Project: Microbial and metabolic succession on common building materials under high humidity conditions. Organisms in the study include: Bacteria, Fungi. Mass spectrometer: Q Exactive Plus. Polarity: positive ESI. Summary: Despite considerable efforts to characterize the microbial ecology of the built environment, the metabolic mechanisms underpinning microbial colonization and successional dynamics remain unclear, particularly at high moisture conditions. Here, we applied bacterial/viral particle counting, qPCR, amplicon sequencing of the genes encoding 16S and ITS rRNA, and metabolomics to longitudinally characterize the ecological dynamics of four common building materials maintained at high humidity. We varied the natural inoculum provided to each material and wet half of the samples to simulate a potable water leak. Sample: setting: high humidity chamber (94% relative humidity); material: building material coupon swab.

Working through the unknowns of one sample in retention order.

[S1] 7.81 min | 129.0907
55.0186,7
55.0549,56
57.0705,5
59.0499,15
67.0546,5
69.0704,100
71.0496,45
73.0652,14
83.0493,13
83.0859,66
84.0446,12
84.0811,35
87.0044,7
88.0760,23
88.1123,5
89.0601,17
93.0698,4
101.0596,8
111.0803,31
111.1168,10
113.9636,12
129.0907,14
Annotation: Mass differences fit H2O to 111.0803, CH2O2 to 83.0859, C2H6O to 83.0493, C2H4O2 to 69.0704. Small ions: 111.0803 C7H11O+, 101.0596 C5H9O2+, 89.0601 C4H9O2+, 88.0760 C4H10NO+, 84.0811 C5H10N+, 84.0446 C4H6NO+, 83.0859 C6H11+, 83.0493 C5H7O+, 73.0652 C4H9O+, 71.0496 C4H7O+, 69.0704 C5H9+, 55.0549 C4H7+, 55.0186 C3H3O+.

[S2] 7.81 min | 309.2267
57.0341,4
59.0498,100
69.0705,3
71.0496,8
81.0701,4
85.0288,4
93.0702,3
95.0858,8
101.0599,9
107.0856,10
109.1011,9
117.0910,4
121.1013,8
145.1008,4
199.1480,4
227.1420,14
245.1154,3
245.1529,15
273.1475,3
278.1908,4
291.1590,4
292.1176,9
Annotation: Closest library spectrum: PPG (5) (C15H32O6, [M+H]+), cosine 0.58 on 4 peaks; too weak to name it. Candidate ion formulas, none certain: C15H33O6+ (score 0.25, explains 71%); C16H29N4O2+ (score 0.16, explains 88%). Small ions: 121.1013 C9H13+, 109.1011 C8H13+, 107.0856 C8H11+, 101.0599 C5H9O2+, 95.0858 C7H11+, 71.0496 C4H7O+, 59.0498 C3H7O+.

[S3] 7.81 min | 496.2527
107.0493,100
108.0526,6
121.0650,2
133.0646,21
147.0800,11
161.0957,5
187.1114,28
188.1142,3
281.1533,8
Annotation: Tentatively OCC1OC(OC(CCc2ccc(O)cc2)CC(O)CCc2ccc(O)cc2)C(O)C(O)C1O or a related isomer (C25H34O9, [M+NH4]+).
Possible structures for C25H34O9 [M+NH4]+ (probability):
OCC1OC(OC(CCc2ccc(O)cc2)CC(O)CCc2ccc(O)cc2)C(O)C(O)C1O: 0.52
OCC1OC(OC(CCc2ccc(O)cc2)C(O)CCCc2ccc(O)cc2)C(O)C(O)C1O: 0.06
other: 0.42
Annotated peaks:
187.1114 C13H15O+
161.0957 C11H13O+
147.0800 C10H11O+
133.0646 C9H9O+
107.0493 C7H7O+

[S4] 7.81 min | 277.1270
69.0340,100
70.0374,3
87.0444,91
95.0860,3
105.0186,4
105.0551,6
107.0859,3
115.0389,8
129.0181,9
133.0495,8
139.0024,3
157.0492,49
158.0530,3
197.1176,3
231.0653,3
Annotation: [M+H]+ of C12H20O7, probably Triethyl citrate, CCOC(=O)CC(O)(CC(=O)OCC)C(=O)OCC. Likely class: Carboxylic acids and derivatives.
Possible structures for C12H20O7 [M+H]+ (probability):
Triethyl citrate, CCOC(=O)CC(O)(CC(=O)OCC)C(=O)OCC: 0.80
3R-[3R-(3R-Hydroxybutyryloxy)-butyryloxy)buteric acid, CC(O)CC(=O)OC(C)CC(=O)OC(C)CC(=O)O: 0.06
other: 0.14
Annotated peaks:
157.0492 C7H9O4+ (C5H12O3 lost)
133.0495 C5H9O4+ (C7H12O3 lost)
129.0181 C5H5O4+ (C7H16O3 lost)
115.0389 C5H7O3+ (C7H14O4 lost)
105.0551 C4H9O3+ (C8H12O4 lost)
105.0186 C3H5O4+ (C9H16O3 lost)
87.0444 C4H7O2+ (C8H14O5 lost)
69.0340 C4H5O+

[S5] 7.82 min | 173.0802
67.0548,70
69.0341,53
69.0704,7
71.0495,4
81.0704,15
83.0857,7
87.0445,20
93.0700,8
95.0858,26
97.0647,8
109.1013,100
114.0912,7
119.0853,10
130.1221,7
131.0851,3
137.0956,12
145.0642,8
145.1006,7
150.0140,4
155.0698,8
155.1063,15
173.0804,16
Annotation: The ion is C8H13O4+.
Annotated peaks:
173.0804 C8H13O4+ (precursor)
155.0698 C8H11O3+ (H2O lost)
97.0647 C6H9O+ (C2H4O3 lost)
95.0858 C7H11+ (CH2O4 lost)
93.0700 C7H9+ (CH4O4 lost)
87.0445 C4H7O2+ (C4H6O2 lost)
83.0857 C6H11+ (C2H2O4 lost)
81.0704 C6H9+ (C2H4O4 lost)
71.0495 C4H7O+ (C4H6O3 lost)
69.0704 C5H9+ (C3H4O4 lost)
69.0341 C4H5O+ (C4H8O3 lost)
67.0548 C5H7+ (C3H6O4 lost)

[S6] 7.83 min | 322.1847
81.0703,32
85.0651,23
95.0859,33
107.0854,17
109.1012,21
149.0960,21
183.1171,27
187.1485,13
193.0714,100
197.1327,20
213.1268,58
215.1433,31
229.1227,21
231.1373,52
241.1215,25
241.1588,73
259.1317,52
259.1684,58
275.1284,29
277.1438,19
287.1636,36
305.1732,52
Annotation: The ion is C14H28NO7+. This scan alone may not settle the call. Much of the strong signal is not assigned to this ion.

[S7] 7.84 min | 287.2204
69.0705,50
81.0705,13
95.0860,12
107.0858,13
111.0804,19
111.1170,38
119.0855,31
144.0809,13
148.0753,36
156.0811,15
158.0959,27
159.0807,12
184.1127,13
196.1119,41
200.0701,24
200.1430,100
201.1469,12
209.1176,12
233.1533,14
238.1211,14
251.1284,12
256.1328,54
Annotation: Likely formula C16H30O4 ([M+H]+, ion C16H31O4+). Much of the strong signal is not assigned to this ion.

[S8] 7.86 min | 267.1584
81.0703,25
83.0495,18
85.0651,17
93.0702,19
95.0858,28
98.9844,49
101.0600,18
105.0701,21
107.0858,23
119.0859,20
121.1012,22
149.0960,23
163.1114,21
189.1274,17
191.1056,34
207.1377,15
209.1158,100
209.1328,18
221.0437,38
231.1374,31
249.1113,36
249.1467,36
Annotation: Likely formula C15H22O4 ([M+H]+, ion C15H23O4+).
Possible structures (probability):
CC1=COC2OC3(C)CCC4C(C)CCC1C24OO3 as [M+H]+: 0.21
Dihydroartemisinin, CC1CCC2C(C)C(O)OC3OC4(C)CCC1C32OO4 as [M+H-H2O]+: 0.11
other: 0.68
Annotated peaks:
231.1374 C15H19O2+ (2 H2O lost)
207.1377 C13H19O2+ (C2H4O2 lost)
189.1274 C13H17O+ (C2H6O3 lost)
163.1114 C11H15O+ (C4H8O3 lost)
149.0960 C10H13O+ (C5H10O3 lost)
121.1012 C9H13+ (C6H10O4 lost)
119.0859 C9H11+ (C6H12O4 lost)
107.0858 C8H11+ (C7H12O4 lost)
105.0701 C8H9+ (C7H14O4 lost)
101.0600 C5H9O2+ (C10H14O2 lost)
95.0858 C7H11+ (C8H12O4 lost)
93.0702 C7H9+ (C8H14O4 lost)
85.0651 C5H9O+ (C10H14O3 lost)
83.0495 C5H7O+ (C10H16O3 lost)
81.0703 C6H9+ (C9H14O4 lost)

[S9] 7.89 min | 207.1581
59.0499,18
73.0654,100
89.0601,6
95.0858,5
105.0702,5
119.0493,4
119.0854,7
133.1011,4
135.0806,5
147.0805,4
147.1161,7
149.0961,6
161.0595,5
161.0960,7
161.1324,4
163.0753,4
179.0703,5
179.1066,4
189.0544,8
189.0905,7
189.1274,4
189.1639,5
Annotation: Likely formula C10H22O4 ([M+H]+, ion C10H23O4+). Likely class: Organooxygen compounds. This scan alone may not settle the call.
Possible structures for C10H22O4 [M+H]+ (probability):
COCC(C)OCC(C)OCC(C)O: 0.20
2-[2-(2-methoxypropoxy)propoxy]propan-1-ol, COC(C)COC(C)COC(C)CO: 0.06
3-[3-(3-methoxypropoxy)propoxy]propan-1-ol, COCCCOCCCOCCCO: 0.04
other: 0.70
Annotated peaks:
119.0854 C9H11+ (CH12O4 lost)
105.0702 C8H9+ (C2H14O4 lost)
95.0858 C7H11+ (C3H12O4 lost)
89.0601 C4H9O2+ (C6H14O2 lost)
73.0654 C4H9O+ (C6H14O3 lost)
59.0499 C3H7O+ (C7H16O3 lost)

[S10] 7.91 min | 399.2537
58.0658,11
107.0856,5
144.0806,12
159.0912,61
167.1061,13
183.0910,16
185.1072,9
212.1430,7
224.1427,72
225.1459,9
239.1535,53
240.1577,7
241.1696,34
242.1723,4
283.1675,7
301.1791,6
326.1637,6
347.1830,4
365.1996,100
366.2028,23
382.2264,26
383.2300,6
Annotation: Likely formula C26H30N4 ([M+H]+, ion C26H31N4+).
Possible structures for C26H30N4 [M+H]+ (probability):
Communesin K, CC(C)=CC1c2cccc3c2C24CCN1C1NCCC12c1ccccc1NC4N3C: 0.41
c1ccc2c3c([nH]c2c1)C(CCCCC1NCCc2c1[nH]c1ccccc21)NCC3: 0.11
CC1(C)CC23c4ccccc4NC2N2C(c4[nH]c5ccccc5c4CC2(C)C)C3N1: 0.03
other: 0.45
Annotated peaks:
382.2264 C26H28N3+ (NH3 lost)
326.1637 C22H20N3+ (C4H11N lost)
241.1696 C16H21N2+ (C10H10N2 lost)
239.1535 C16H19N2+ (C10H12N2 lost)
224.1427 C16H18N+ (C10H13N3 lost)
212.1430 C15H18N+ (C11H13N3 lost)
185.1072 C12H13N2+
183.0910 C12H11N2+
159.0912 C10H11N2+
144.0806 C10H10N+
107.0856 C8H11+
58.0658 C3H8N+

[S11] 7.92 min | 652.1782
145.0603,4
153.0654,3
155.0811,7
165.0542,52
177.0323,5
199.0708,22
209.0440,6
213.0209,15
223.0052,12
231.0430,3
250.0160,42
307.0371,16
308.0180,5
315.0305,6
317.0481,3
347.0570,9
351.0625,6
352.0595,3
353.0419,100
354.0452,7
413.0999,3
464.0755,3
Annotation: Ion formula probably C28H34N3O13S+.
Annotated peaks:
351.0625 C18H11N2O6+
315.0305 C7H11N2O12+
307.0371 C13H11N2O5S+
209.0440 C10H9O5+
199.0708 C8H11N2O4+
177.0323 C5H9N2O3S+
165.0542 C9H9O3+
155.0811 C7H11N2O2+
145.0603 C5H9N2O3+

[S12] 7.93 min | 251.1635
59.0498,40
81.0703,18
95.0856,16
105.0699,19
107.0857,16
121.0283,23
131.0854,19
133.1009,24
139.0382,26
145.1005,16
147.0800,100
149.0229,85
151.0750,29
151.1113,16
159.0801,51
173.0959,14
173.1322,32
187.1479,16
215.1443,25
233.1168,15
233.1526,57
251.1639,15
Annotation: Likely formula C15H22O3 ([M+H]+, ion C15H23O3+).
Annotated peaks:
251.1639 C15H23O3+ (precursor)
233.1526 C15H21O2+ (H2O lost)
187.1479 C14H19+ (CH2O2 + H2O lost)
173.1322 C13H17+ (C2H6O3 lost)
173.0959 C12H13O+ (C3H10O2 lost)
151.1113 C10H15O+ (C5H8O2 lost)
151.0750 C9H11O2+ (C6H12O lost)
147.0800 C10H11O+ (C5H12O2 lost)
145.1005 C11H13+ (C4H10O3 lost)
139.0382 C7H7O3+ (C8H16 lost)
133.1009 C10H13+ (C5H10O3 lost)
131.0854 C10H11+ (C5H12O3 lost)
121.0283 C7H5O2+ (C8H18O lost)
107.0857 C8H11+ (C7H12O3 lost)
105.0699 C8H9+ (C7H14O3 lost)
95.0856 C7H11+ (C8H12O3 lost)
81.0703 C6H9+ (C9H14O3 lost)
59.0498 C3H7O+ (C12H16O2 lost)

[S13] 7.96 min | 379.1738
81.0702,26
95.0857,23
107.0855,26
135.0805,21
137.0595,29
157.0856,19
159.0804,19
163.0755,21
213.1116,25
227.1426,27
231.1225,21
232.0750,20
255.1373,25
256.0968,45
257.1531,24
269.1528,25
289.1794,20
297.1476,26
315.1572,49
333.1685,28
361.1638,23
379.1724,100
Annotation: Mass differences fit H2O to 361.1638. Small ions: 135.0805 C9H11O+, 107.0855 C8H11+, 95.0857 C7H11+, 81.0702 C6H9+.

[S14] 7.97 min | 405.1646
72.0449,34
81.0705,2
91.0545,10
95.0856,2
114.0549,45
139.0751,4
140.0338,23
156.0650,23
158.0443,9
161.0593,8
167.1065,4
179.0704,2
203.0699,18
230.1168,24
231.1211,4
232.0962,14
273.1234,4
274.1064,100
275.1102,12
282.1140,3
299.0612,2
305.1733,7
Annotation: Candidate ion formulas, none certain: C20H25N2O7+ (score 0.58, explains 90%). If right, neutral C20H24N2O7, [M+H]+. Under C20H25N2O7+: fragments: 305.1733 C18H25O4+, 274.1064 C15H16NO4+, 232.0962 C13H14NO3+, 230.1168 C14H16NO2+, 203.0699 C12H11O3+, 167.1065 C10H15O2+, 161.0593 C10H9O2+, 158.0443 C6H8NO4+, 156.0650 C7H10NO3+, 140.0338 C6H6NO3+, 114.0549 C5H8NO2+, 91.0545 C7H7+, 72.0449 C3H6NO+.

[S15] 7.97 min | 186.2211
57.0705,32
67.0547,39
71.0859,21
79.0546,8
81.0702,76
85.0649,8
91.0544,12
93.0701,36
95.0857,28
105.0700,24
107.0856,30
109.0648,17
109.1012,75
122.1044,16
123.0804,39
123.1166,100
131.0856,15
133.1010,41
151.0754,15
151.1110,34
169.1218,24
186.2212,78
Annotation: The ion is C12H28N+. Much of the strong signal is not assigned to this ion.

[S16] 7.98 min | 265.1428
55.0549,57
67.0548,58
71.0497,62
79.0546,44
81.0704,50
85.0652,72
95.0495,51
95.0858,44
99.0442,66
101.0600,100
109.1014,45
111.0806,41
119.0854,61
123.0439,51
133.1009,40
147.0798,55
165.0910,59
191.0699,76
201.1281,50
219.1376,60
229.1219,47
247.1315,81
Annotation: Likely formula C15H20O4 ([M+H]+, ion C15H21O4+).
Possible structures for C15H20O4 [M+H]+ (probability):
C=C1C(=O)OCC1CC=C(C)CC1CC(C)C(=O)O1: 0.49
other: 0.51
Annotated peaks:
229.1219 C15H17O2+ (2 H2O lost)
219.1376 C14H19O2+ (CH2O2 lost)
201.1281 C14H17O+ (CH2O2 + H2O lost)
191.0699 C11H11O3+ (C4H10O lost)
165.0910 C10H13O2+ (C5H8O2 lost)
147.0798 C10H11O+ (C5H10O3 lost)
133.1009 C10H13+ (C5H8O4 lost)
123.0439 C7H7O2+ (C8H14O2 lost)
119.0854 C9H11+ (C6H10O4 lost)
111.0806 C7H11O+ (C8H10O3 lost)
109.1014 C8H13+ (C7H8O4 lost)
101.0600 C5H9O2+ (C10H12O2 lost)
99.0442 C5H7O2+ (C10H14O2 lost)
95.0858 C7H11+ (C8H10O4 lost)
95.0495 C6H7O+ (C9H14O3 lost)
85.0652 C5H9O+ (C10H12O3 lost)
81.0704 C6H9+ (C9H12O4 lost)
79.0546 C6H7+ (C9H14O4 lost)
71.0497 C4H7O+ (C11H14O3 lost)
67.0548 C5H7+ (C10H14O4 lost)
55.0549 C4H7+

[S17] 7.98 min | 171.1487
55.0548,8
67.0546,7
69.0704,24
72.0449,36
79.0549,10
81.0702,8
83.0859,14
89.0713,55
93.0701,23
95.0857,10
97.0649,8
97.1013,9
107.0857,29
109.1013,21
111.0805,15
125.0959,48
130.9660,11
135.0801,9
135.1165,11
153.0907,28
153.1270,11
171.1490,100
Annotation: Likely formula C9H18N2O ([M+H]+, ion C9H19N2O+).
Annotated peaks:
171.1490 C9H19N2O+ (precursor)
125.0959 C8H13O+ (CH6N2 lost)
111.0805 C7H11O+ (C2H8N2 lost)
109.1013 C8H13+ (CH6N2O lost)
107.0857 C8H11+ (CH8N2O lost)
97.1013 C7H13+ (C2H6N2O lost)
97.0649 C6H9O+ (C3H10N2 lost)
95.0857 C7H11+ (C2H8N2O lost)
93.0701 C7H9+ (C2H10N2O lost)
89.0713 C3H9N2O+ (C6H10 lost)
83.0859 C6H11+ (C3H8N2O lost)
81.0702 C6H9+ (C3H10N2O lost)
79.0549 C6H7+ (C3H12N2O lost)
72.0449 C3H6NO+ (C6H13N lost)
69.0704 C5H9+ (C4H10N2O lost)
67.0546 C5H7+ (C4H12N2O lost)
55.0548 C4H7+ (C5H12N2O lost)

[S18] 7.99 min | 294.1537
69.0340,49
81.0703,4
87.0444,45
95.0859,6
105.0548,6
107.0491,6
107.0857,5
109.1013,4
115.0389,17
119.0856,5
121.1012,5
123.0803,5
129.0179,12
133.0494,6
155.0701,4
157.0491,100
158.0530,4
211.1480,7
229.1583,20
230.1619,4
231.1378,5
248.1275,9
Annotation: Tentatively Triethyl citrate, CCOC(=O)CC(O)(CC(=O)OCC)C(=O)OCC (C12H20O7, [M+NH4]+).
Possible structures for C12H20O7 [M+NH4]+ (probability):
Triethyl citrate, CCOC(=O)CC(O)(CC(=O)OCC)C(=O)OCC: 0.58
3R-[3R-(3R-Hydroxybutyryloxy)-butyryloxy)buteric acid, CC(O)CC(=O)OC(C)CC(=O)OC(C)CC(=O)O: 0.09
other: 0.33
Annotated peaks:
157.0491 C7H9O4+ (C5H15NO3 lost)
155.0701 C8H11O3+ (C4H13NO4 lost)
133.0494 C5H9O4+ (C7H15NO3 lost)
129.0179 C5H5O4+ (C7H19NO3 lost)
123.0803 C8H11O+ (C4H13NO6 lost)
121.1012 C9H13+ (C3H11NO7 lost)
119.0856 C9H11+ (C3H13NO7 lost)
115.0389 C5H7O3+ (C7H17NO4 lost)
107.0857 C8H11+ (C4H13NO7 lost)
107.0491 C7H7O+ (C5H17NO6 lost)
105.0548 C4H9O3+ (C8H15NO4 lost)
95.0859 C7H11+ (C5H13NO7 lost)
87.0444 C4H7O2+
69.0340 C4H5O+

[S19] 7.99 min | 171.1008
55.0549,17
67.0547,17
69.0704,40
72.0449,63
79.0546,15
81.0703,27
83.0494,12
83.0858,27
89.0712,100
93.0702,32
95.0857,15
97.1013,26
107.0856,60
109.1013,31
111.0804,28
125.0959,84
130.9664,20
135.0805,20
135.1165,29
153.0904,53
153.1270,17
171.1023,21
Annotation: Likely formula C9H14O3 ([M+H]+, ion C9H15O3+). This scan alone may not settle the call.
Possible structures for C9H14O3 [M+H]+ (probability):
4-hydroxybut-2-enyl 2-methylbut-2-enoate, CC=C(C)C(=O)OCC=CCO: 0.18
Myrotheciumone A, CC1C2CC(=O)OC2CC1(C)O: 0.04
other: 0.78
Annotated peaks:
171.1023 C9H15O3+ (precursor)
153.0904 C9H13O2+ (H2O lost)
135.0805 C9H11O+ (2 H2O lost)
125.0959 C8H13O+ (CH2O2 lost)
111.0804 C7H11O+ (C2H4O2 lost)
109.1013 C8H13+ (CH2O3 lost)
107.0856 C8H11+ (CH2O2 + H2O lost)
97.1013 C7H13+ (C2H2O3 lost)
95.0857 C7H11+ (C2H4O3 lost)
93.0702 C7H9+ (C2H6O3 lost)
83.0858 C6H11+ (C3H4O3 lost)
83.0494 C5H7O+ (C4H8O2 lost)
81.0703 C6H9+ (C3H6O3 lost)
79.0546 C6H7+ (C3H8O3 lost)
69.0704 C5H9+ (C4H6O3 lost)
67.0547 C5H7+ (C4H8O3 lost)
55.0549 C4H7+ (C5H8O3 lost)

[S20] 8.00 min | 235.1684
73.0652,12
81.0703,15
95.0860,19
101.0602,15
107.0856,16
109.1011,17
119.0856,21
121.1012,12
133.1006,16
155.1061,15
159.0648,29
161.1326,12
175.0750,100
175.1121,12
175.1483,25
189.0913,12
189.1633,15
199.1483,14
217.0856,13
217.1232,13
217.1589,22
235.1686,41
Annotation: Likely formula C15H22O2 ([M+H]+, ion C15H23O2+).
Annotated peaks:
235.1686 C15H23O2+ (precursor)
217.1589 C15H21O+ (H2O lost)
199.1483 C15H19+ (2 H2O lost)
189.1633 C14H21+ (CH2O2 lost)
175.1483 C13H19+ (C2H4O2 lost)
175.1121 C12H15O+ (C3H8O lost)
161.1326 C12H17+ (C3H6O2 lost)
155.1061 C9H15O2+ (C6H8 lost)
133.1006 C10H13+ (C5H10O2 lost)
121.1012 C9H13+ (C6H10O2 lost)
119.0856 C9H11+ (C6H12O2 lost)
109.1011 C8H13+ (C7H10O2 lost)
107.0856 C8H11+ (C7H12O2 lost)
101.0602 C5H9O2+ (C10H14 lost)
95.0860 C7H11+ (C8H12O2 lost)
81.0703 C6H9+ (C9H14O2 lost)
73.0652 C4H9O+ (C11H14O lost)

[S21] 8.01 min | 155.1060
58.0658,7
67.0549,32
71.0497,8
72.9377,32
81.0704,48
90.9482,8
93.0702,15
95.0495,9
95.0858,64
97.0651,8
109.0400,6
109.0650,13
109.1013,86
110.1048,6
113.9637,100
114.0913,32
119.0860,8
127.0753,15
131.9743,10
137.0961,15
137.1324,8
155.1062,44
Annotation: Likely formula C9H14O2 ([M+H]+, ion C9H15O2+).
Possible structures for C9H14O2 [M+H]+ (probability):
5-pent-1-enyloxolan-2-one, CCCC=CC1CCC(=O)O1: 0.14
other: 0.86
Annotated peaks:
155.1062 C9H15O2+ (precursor)
137.0961 C9H13O+ (H2O lost)
127.0753 C7H11O2+ (C2H4 lost)
119.0860 C9H11+ (2 H2O lost)
109.1013 C8H13+ (CH2O2 lost)
109.0650 C7H9O+ (C2H6O lost)
97.0651 C6H9O+ (C3H6O lost)
95.0858 C7H11+ (C2H4O2 lost)
95.0495 C6H7O+ (C3H8O lost)
93.0702 C7H9+ (C2H6O2 lost)
81.0704 C6H9+ (C3H6O2 lost)
71.0497 C4H7O+ (C5H8O lost)
67.0549 C5H7+ (C4H8O2 lost)

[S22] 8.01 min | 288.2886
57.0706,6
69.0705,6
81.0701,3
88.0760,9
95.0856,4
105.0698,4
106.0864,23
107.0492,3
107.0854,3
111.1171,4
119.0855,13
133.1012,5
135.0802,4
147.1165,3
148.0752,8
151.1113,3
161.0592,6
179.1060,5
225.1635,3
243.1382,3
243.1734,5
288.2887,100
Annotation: Ion formula probably C17H38NO2+.
